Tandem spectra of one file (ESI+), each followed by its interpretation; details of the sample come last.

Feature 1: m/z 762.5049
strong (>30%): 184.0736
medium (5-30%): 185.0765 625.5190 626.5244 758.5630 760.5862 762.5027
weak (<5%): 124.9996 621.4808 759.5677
Tentative composition C41H74NNaO8P+. Likely class: Glycerophospholipids. It comes off at 13.0 min.

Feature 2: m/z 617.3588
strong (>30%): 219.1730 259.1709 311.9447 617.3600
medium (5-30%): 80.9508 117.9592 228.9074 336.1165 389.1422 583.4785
No confident match or formula. It comes off at 13.8 min.

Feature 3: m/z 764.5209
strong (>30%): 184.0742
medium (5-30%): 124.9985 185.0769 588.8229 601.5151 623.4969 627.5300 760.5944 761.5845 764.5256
Tentative composition C43H75NO8P+. It comes off at 14.3 min.
Peak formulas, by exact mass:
764.5256: C43H75NO8P+ precursor
184.0742: C5H15NO4P+

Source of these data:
Organism or sample type: Homo sapiens
MS platform: maXis 4G
Preparation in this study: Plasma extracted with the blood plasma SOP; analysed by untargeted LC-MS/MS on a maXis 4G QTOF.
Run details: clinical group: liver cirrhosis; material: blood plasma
Project: Nobel twin study blood plasma
